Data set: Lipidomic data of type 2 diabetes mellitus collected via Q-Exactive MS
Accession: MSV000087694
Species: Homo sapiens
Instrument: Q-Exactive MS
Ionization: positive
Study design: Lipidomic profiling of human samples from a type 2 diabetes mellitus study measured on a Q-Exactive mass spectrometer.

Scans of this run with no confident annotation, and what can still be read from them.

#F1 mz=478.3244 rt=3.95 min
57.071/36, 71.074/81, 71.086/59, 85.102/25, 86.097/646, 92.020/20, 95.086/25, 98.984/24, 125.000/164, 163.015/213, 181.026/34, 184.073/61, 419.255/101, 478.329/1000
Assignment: By mass alone: 86.097 C5H12N+, 71.086 C5H11+.

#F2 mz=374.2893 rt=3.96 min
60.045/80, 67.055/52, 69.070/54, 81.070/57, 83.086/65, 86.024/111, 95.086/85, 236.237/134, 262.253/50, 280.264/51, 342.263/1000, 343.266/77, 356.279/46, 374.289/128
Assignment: C20H40NO5+; most likely C20H39NO5 as [M+H]+. No structure assigned.

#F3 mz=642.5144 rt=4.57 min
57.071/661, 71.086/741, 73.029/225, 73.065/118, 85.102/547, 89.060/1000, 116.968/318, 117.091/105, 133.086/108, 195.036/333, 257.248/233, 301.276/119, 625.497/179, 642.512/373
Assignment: C33H72NO10+; most likely C33H68O10 as [M+NH4]+. No structure assigned. Class: Organooxygen compounds. Confidence 0.98.
Possible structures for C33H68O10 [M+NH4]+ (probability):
- CCCCCCCCCCCCOCCOCCOCCOCCOCCOCCOCCOCCOCCOC(C)C 0.11
- CCCCCCCCCCCCCCCOCCOCCOCCOCCOCCOCCOCCOCCOCCO 0.08
- CCCCCCCCCCCCOCC(C)OCC(C)OCC(C)OCCOCCOCCOCCOCCOCCO 0.06
- CCCCCCCCCCCCOCCOCCOCCOCCOCCOCCOCCCCCOCCOCCO (in silico) 0.04
- something else 0.71

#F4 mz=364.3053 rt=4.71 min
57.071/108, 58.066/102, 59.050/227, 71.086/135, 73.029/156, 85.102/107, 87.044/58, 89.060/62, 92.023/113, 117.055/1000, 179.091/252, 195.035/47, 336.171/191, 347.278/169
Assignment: Tentative composition C19H42NO5+. Confidence 0.77.

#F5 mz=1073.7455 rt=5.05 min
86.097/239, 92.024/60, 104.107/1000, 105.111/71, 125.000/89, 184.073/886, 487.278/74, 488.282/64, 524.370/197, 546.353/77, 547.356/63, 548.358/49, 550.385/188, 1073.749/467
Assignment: By mass alone: 104.107 C5H14NO+, 92.024 C4H2N3+, 86.097 C5H12N+. Often a marker: 104.107 (choline); isomers are possible.

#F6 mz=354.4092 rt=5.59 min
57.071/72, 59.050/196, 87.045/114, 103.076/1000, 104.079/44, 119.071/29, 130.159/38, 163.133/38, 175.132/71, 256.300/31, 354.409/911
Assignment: Tentative composition C24H52N+. This scan alone may not settle the call. Much of the strong signal is not assigned to this ion.

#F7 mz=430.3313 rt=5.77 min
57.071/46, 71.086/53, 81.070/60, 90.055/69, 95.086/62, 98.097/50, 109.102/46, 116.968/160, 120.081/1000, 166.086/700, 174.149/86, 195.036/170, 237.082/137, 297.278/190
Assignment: Assigned ions: 174.149 C9H20NO2+, 166.086 C9H12NO2+, 120.081 C8H10N+, 90.055 C3H8NO2+. Tentatively the lipid FA 18:1 amide of phenylalanine (C27H43NO3, [M+H]+). Confidence 0.63.

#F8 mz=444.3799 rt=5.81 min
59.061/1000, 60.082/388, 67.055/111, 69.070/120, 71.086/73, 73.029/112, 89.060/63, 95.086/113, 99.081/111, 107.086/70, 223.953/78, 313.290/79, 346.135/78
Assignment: By mass alone: 99.081 C6H11O+, 95.086 C7H11+, 73.029 C3H5O2+, 69.070 C5H9+, 67.055 C5H7+.

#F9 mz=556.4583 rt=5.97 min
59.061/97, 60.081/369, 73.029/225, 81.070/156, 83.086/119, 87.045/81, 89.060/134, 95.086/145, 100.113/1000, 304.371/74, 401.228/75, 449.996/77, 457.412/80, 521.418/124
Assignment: By mass alone: 100.113 C6H14N+, 95.086 C7H11+, 89.060 C4H9O2+, 81.070 C6H9+, 73.029 C3H5O2+.

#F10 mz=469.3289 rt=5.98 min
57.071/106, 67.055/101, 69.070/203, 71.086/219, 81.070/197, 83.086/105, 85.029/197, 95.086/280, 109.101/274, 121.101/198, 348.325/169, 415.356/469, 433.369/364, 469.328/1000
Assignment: By mass alone: 121.101 C9H13+, 109.101 C8H13+, 95.086 C7H11+, 71.086 C5H11+, 69.070 C5H9+.

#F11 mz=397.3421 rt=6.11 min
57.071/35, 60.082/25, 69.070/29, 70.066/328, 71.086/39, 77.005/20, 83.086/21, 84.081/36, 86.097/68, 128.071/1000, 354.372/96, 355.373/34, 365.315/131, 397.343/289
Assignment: Peaks explained: 128.071 C6H10NO2+, 86.097 C5H12N+, 70.066 C4H8N+. Tentative composition C23H45N2O3+. Class: Carboxylic acids and derivatives. Confidence 0.70.

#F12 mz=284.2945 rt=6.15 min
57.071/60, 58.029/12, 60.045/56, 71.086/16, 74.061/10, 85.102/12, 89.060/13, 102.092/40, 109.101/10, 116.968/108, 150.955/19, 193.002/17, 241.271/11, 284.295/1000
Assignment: C18H38NO+; most likely C18H37NO as [M+H]+. No structure assigned. Confidence 0.92.
Possible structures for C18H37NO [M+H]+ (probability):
- N-hexadecylacetamide, CCCCCCCCCCCCCCCCNC(C)=O 0.14
- something else 0.86

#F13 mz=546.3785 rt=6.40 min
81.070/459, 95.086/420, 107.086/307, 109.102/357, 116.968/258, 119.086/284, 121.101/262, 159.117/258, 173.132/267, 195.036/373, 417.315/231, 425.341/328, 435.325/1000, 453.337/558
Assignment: Peaks explained: 453.337 C30H45O3+, 81.070 C6H9+. Composition C32H52NO6+; not identified further. Confidence 0.98.

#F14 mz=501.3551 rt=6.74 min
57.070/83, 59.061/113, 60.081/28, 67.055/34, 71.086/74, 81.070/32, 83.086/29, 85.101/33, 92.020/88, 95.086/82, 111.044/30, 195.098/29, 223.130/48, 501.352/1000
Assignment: By mass alone: 95.086 C7H11+, 71.086 C5H11+, 67.055 C5H7+, 59.061 C2H7N2+, 57.070 C4H9+.

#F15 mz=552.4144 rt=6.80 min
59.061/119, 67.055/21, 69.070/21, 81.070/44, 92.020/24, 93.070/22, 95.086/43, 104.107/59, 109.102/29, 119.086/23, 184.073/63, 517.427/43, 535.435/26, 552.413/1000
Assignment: By mass alone: 119.086 C9H11+, 109.102 C8H13+, 104.107 C5H14NO+, 95.086 C7H11+, 81.070 C6H9+. Often a marker: 104.107 (choline); isomers are possible.
